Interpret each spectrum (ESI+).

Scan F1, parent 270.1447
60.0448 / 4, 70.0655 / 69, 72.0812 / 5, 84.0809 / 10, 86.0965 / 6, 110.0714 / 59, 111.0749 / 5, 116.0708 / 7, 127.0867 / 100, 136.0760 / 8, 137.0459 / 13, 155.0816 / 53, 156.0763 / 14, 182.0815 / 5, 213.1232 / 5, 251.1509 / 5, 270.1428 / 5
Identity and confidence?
Likely Gly-Pro-Pro, NCC(=O)N1CCCC1C(=O)N1CCCC1C(=O)O or a close isomer (C12H19N3O4, [M+H]+). (p = 0.76). Retention time: 0.4 min.
Candidates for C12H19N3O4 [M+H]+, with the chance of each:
Gly-Pro-Pro, NCC(=O)N1CCCC1C(=O)N1CCCC1C(=O)O 76%
other 24%
Peak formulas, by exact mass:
270.1428 precursor
213.1232 C10H17N2O3+ loss of C2H3NO
182.0815 C9H12NO3+ loss of C3H8N2O
156.0763 C6H10N3O2+
155.0816 C7H11N2O2+
136.0760 C8H10NO+
127.0867 C6H11N2O+
116.0708 C5H10NO2+
110.0714 C5H8N3+
86.0965 C5H12N+
84.0809 C5H10N+
72.0812 C4H10N+
70.0655 C4H8N+
60.0448 C2H6NO+

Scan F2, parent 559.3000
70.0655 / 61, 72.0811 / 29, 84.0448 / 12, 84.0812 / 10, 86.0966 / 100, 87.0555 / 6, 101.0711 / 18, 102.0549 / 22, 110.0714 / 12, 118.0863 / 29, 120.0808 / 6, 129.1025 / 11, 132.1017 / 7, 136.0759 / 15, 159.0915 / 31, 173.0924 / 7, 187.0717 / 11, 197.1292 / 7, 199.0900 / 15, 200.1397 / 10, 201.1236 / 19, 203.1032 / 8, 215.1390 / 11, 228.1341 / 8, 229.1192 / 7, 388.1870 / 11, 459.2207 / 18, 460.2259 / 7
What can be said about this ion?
Low-mass fragments fit 173.0924 C7H13N2O3+, 159.0915 C10H11N2+, 136.0759 C8H10NO+, 120.0808 C8H10N+, 118.0863 C5H12NO2+, 110.0714 C5H8N3+, 102.0549 C4H8NO2+, 101.0711 C4H9N2O+, 87.0555 C3H7N2O+, 86.0966 C5H12N+, 84.0812 C5H10N+, 84.0448 C4H6NO+, 72.0811 C4H10N+, 70.0655 C4H8N+. Formula: undetermined. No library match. Retention time: 2.7 min.

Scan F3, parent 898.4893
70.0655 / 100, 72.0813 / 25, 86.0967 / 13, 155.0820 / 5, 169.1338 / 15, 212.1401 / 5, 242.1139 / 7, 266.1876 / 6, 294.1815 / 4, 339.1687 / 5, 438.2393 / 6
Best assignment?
Likely formula C40H67N9O14 ([M+H]+, ion C40H68N9O14+). (p = 0.89). Retention time: 3.3 min.
Peak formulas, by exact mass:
339.1687 C16H19N8O+
294.1815 C15H24N3O3+
266.1876 C14H24N3O2+
212.1401 C10H18N3O2+
169.1338 C9H17N2O+
155.0820 C7H11N2O2+
86.0967 C5H12N+
72.0813 C4H10N+
70.0655 C4H8N+

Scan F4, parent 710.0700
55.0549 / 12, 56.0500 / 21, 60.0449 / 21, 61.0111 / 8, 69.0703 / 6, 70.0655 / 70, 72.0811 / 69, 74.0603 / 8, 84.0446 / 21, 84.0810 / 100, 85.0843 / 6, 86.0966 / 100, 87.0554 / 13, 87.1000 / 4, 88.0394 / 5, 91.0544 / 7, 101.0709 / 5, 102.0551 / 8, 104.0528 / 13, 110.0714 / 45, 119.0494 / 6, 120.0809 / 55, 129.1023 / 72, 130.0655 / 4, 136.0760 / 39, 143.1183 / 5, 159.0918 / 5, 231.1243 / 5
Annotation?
Low-mass fragments fit 136.0760 C8H10NO+, 120.0809 C8H10N+, 110.0714 C5H8N3+, 102.0551 C4H8NO2+, 101.0709 C4H9N2O+, 91.0544 C7H7+, 88.0394 C3H6NO2+, 87.0554 C3H7N2O+, 86.0966 C5H12N+, 84.0810 C5H10N+, 84.0446 C4H6NO+, 74.0603 C3H8NO+, 72.0811 C4H10N+, 70.0655 C4H8N+, 69.0703 C5H9+, 60.0449 C2H6NO+, 56.0500 C3H6N+, 55.0549 C4H7+. Formula: undetermined. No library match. Retention time: 4.4 min.

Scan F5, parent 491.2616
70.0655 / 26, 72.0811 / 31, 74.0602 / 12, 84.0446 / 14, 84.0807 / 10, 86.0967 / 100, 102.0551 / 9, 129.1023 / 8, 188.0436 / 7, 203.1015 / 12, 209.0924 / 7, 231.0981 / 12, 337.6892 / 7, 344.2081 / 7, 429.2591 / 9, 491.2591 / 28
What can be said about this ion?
Best ion formula, uncertain: C23H35N6O6+. This ion alone may not settle the call. (p = 0.62). Retention time: 0.8 min.
Peak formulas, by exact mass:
491.2591 precursor
209.0924 C10H13N2O3+
102.0551 C4H8NO2+
86.0967 C5H12N+
84.0807 C5H10N+
84.0446 C4H6NO+
74.0602 C3H8NO+
72.0811 C4H10N+
70.0655 C4H8N+

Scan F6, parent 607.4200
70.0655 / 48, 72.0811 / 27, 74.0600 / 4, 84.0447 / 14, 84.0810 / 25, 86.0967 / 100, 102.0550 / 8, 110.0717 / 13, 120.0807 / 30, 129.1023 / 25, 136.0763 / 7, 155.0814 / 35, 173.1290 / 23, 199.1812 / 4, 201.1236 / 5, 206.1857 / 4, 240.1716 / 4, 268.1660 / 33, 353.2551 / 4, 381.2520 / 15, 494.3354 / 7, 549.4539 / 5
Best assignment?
Low-mass fragments fit 136.0763 C8H10NO+, 120.0807 C8H10N+, 102.0550 C4H8NO2+, 86.0967 C5H12N+, 84.0810 C5H10N+, 84.0447 C4H6NO+, 72.0811 C4H10N+, 70.0655 C4H8N+. Formula: undetermined. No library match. Retention time: 4.1 min.

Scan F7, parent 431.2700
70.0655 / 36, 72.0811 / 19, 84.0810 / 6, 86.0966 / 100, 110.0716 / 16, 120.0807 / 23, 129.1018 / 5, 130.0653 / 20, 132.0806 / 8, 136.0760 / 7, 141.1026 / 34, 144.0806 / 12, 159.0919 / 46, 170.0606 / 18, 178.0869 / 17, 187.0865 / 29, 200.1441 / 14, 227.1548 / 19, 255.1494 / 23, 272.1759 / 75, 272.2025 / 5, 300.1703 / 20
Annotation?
Low-mass fragments fit 159.0919 C10H11N2+, 144.0806 C10H10N+, 141.1026 C7H13N2O+, 136.0760 C8H10NO+, 132.0806 C9H10N+, 130.0653 C9H8N+, 120.0807 C8H10N+, 86.0966 C5H12N+, 84.0810 C5H10N+, 72.0811 C4H10N+, 70.0655 C4H8N+. Formula candidates: C28H35N2O2+ (91% of fragment height). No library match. Retention time: 3.6 min.

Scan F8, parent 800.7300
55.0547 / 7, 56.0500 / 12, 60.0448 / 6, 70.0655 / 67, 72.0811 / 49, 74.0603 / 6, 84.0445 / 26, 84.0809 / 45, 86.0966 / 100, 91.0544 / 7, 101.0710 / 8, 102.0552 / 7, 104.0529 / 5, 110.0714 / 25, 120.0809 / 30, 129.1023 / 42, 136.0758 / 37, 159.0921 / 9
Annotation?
Low-mass fragments fit 159.0921 C10H11N2+, 136.0758 C8H10NO+, 120.0809 C8H10N+, 110.0714 C5H8N3+, 102.0552 C4H8NO2+, 101.0710 C4H9N2O+, 91.0544 C7H7+, 86.0966 C5H12N+, 84.0809 C5H10N+, 84.0445 C4H6NO+, 74.0603 C3H8NO+, 72.0811 C4H10N+, 70.0655 C4H8N+, 60.0448 C2H6NO+, 56.0500 C3H6N+, 55.0547 C4H7+. Formula: undetermined. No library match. Retention time: 4.7 min.

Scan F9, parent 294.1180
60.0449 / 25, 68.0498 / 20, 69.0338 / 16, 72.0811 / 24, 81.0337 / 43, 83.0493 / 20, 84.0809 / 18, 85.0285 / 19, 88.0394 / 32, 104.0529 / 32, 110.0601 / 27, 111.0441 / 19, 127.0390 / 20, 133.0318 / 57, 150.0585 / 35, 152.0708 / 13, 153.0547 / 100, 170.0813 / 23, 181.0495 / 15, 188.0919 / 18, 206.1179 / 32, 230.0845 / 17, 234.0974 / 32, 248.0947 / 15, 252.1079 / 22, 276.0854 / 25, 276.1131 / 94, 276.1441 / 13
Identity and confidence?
Best ion formula, uncertain: C11H20NO8+. (p = 0.77). Retention time: 0.3 min.
Peak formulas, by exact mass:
276.0854 C11H16O8+•
252.1079 C9H18NO7+ loss of C2H2O
234.0974 C9H16NO6+ loss of C2H4O2
188.0919 C8H14NO4+
181.0495 C9H9O4+
170.0813 C8H12NO3+
153.0547 C8H9O3+
152.0708 C8H10NO2+
127.0390 C6H7O3+
111.0441 C6H7O2+
110.0601 C6H8NO+
88.0394 C3H6NO2+
85.0285 C4H5O2+
84.0809 C5H10N+
83.0493 C5H7O+
81.0337 C5H5O+
72.0811 C4H10N+
69.0338 C4H5O+
68.0498 C4H6N+
60.0449 C2H6NO+

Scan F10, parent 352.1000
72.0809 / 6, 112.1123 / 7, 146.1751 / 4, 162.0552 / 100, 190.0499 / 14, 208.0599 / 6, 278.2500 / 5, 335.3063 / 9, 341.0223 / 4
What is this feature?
Formula candidates: C14H19NNaO8+ (70% of fragment height). Top candidate: [M+Na]+ of C14H19NO8. Assuming C14H19NNaO8+: peaks explained: 208.0599 C10H10NO4+, 190.0499 C10H8NO3+, 162.0552 C9H8NO2+, 112.1123 C7H14N+, 72.0809 C4H10N+. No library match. Retention time: 4.3 min.

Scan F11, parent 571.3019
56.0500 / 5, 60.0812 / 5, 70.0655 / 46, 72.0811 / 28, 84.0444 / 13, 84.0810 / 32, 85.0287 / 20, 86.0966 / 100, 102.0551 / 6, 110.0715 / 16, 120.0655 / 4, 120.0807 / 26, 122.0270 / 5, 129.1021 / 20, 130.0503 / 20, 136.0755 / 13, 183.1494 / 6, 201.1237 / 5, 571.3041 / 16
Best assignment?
Low-mass fragments fit 130.0503 C5H8NO3+, 120.0807 C8H10N+, 102.0551 C4H8NO2+, 86.0966 C5H12N+, 85.0287 C4H5O2+, 84.0810 C5H10N+, 84.0444 C4H6NO+, 72.0811 C4H10N+, 70.0655 C4H8N+, 60.0812 C3H10N+. Formula candidates: C31H43N2O8+ (92% of fragment height). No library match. Retention time: 3.8 min.

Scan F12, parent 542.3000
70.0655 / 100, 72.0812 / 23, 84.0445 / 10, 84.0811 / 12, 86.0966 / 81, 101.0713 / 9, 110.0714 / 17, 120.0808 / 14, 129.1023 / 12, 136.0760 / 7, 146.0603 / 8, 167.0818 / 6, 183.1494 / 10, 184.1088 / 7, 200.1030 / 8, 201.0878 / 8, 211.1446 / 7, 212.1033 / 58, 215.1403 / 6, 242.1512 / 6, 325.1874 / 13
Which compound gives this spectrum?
Best ion formula, uncertain: C25H44N5O6S+. This ion alone may not settle the call. (p = 0.74). Retention time: 3.1 min.
Peak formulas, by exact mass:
325.1874 C15H25N4O4+
215.1403 C10H19N2O3+
212.1033 C9H14N3O3+
211.1446 C11H19N2O2+
201.0878 C8H13N2O4+
200.1030 C8H14N3O3+
184.1088 C8H14N3O2+
183.1494 C10H19N2O+
167.0818 C8H11N2O2+
146.0603 C9H8NO+
136.0760 C8H10NO+
120.0808 C8H10N+
110.0714 C5H8N3+
101.0713 C4H9N2O+
86.0966 C5H12N+
84.0811 C5H10N+
84.0445 C4H6NO+
72.0812 C4H10N+
70.0655 C4H8N+

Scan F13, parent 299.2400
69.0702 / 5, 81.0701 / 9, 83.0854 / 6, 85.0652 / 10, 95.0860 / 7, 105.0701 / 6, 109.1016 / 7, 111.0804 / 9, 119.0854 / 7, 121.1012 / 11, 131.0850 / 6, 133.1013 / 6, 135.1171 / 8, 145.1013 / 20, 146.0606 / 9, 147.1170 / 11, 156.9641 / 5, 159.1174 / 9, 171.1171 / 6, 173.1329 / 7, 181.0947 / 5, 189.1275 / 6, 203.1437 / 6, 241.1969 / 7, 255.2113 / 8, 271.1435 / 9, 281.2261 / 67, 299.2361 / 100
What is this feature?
Low-mass fragments fit 109.1016 C8H13+, 95.0860 C7H11+, 85.0652 C5H9O+, 83.0854 C6H11+, 81.0701 C6H9+, 69.0702 C5H9+. Formula: undetermined. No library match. Retention time: 4.3 min.

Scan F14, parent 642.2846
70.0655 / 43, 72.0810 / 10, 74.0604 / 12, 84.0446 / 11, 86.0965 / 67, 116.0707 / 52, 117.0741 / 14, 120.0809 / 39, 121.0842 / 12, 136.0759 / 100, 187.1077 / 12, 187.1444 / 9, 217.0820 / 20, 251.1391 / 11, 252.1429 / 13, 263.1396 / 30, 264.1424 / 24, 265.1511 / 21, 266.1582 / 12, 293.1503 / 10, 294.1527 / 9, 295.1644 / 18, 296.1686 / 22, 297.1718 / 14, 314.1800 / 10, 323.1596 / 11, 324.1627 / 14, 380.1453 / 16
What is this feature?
Low-mass fragments fit 136.0759 C8H10NO+, 120.0809 C8H10N+, 116.0707 C5H10NO2+, 86.0965 C5H12N+, 84.0446 C4H6NO+, 74.0604 C3H8NO+, 72.0810 C4H10N+, 70.0655 C4H8N+. Formula: undetermined. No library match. Retention time: 2.9 min.

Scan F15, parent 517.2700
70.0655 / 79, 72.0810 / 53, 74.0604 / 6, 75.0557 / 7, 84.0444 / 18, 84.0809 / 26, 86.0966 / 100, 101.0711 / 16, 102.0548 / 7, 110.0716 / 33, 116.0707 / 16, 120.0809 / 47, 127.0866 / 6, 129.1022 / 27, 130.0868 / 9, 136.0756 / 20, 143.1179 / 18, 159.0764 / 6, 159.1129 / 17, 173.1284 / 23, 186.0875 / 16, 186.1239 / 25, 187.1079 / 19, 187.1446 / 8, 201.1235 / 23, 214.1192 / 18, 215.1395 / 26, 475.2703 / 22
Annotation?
Low-mass fragments fit 159.0764 C6H11N2O3+, 130.0868 C6H12NO2+, 120.0809 C8H10N+, 116.0707 C5H10NO2+, 102.0548 C4H8NO2+, 101.0711 C4H9N2O+, 86.0966 C5H12N+, 84.0809 C5H10N+, 84.0444 C4H6NO+, 75.0557 C2H7N2O+, 74.0604 C3H8NO+, 72.0810 C4H10N+, 70.0655 C4H8N+. Formula: undetermined. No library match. Retention time: 2.3 min.

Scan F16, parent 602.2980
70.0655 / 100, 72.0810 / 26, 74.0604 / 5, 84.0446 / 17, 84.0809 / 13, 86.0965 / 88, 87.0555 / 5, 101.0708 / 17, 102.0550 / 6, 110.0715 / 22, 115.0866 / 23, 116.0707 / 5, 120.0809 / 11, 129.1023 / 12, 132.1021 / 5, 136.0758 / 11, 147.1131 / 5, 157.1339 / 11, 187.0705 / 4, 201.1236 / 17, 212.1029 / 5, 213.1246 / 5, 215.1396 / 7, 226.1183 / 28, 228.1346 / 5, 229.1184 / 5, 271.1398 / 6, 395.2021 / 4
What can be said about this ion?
Low-mass fragments fit 157.1339 C8H17N2O+, 136.0758 C8H10NO+, 132.1021 C6H14NO2+, 120.0809 C8H10N+, 116.0707 C5H10NO2+, 115.0866 C5H11N2O+, 102.0550 C4H8NO2+, 101.0708 C4H9N2O+, 86.0965 C5H12N+, 84.0809 C5H10N+, 84.0446 C4H6NO+, 74.0604 C3H8NO+, 72.0810 C4H10N+, 70.0655 C4H8N+. Formula: undetermined. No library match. Retention time: 2.6 min.

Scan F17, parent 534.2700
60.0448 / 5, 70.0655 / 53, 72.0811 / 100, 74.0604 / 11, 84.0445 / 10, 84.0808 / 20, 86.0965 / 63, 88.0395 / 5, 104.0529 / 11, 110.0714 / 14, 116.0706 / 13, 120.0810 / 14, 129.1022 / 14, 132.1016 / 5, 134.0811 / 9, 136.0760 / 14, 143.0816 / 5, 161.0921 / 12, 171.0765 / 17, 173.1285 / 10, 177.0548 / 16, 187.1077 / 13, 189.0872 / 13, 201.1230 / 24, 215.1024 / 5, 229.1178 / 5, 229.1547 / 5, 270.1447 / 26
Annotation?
Low-mass fragments fit 171.0765 C7H11N2O3+, 161.0921 C6H13N2O3+, 136.0760 C8H10NO+, 134.0811 C5H12NO3+, 120.0810 C8H10N+, 116.0706 C5H10NO2+, 110.0714 C5H8N3+, 86.0965 C5H12N+, 84.0808 C5H10N+, 84.0445 C4H6NO+, 74.0604 C3H8NO+, 72.0811 C4H10N+, 70.0655 C4H8N+. Formula: undetermined. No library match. Retention time: 2.5 min.

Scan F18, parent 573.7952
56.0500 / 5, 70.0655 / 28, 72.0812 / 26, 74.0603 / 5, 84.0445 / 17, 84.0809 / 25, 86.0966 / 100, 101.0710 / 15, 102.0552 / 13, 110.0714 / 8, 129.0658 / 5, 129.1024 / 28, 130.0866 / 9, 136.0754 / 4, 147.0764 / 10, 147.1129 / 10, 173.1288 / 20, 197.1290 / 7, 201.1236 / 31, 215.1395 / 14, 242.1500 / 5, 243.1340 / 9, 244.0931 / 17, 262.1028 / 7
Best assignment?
Low-mass fragments fit 173.1288 C8H17N2O2+, 147.1129 C6H15N2O2+, 147.0764 C5H11N2O3+, 130.0866 C6H12NO2+, 110.0714 C5H8N3+, 102.0552 C4H8NO2+, 101.0710 C4H9N2O+, 86.0966 C5H12N+, 84.0809 C5H10N+, 84.0445 C4H6NO+, 72.0812 C4H10N+, 70.0655 C4H8N+. Formula: undetermined. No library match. Retention time: 2.4 min.

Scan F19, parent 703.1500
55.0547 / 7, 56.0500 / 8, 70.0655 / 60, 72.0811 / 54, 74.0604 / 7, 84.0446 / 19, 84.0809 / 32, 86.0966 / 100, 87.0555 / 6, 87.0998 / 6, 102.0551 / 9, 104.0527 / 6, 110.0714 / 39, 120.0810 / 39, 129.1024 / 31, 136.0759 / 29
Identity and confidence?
Low-mass fragments fit 136.0759 C8H10NO+, 120.0810 C8H10N+, 110.0714 C5H8N3+, 102.0551 C4H8NO2+, 87.0555 C3H7N2O+, 86.0966 C5H12N+, 84.0809 C5H10N+, 84.0446 C4H6NO+, 74.0604 C3H8NO+, 72.0811 C4H10N+, 70.0655 C4H8N+, 56.0500 C3H6N+, 55.0547 C4H7+. Formula: undetermined. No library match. Retention time: 4.7 min.

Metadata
Organism: Mus musculus
Mass spectrometer: Q Exactive
Study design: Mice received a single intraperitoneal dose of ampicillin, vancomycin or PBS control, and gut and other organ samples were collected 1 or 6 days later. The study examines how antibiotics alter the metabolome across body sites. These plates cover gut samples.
Sample metadata: material: caecum; method: reverse phase C18, positive ESI, Q Exactive; extract: methanol-water (1:1)
Study: ABX 3D Mouse Plates 1-16
Repository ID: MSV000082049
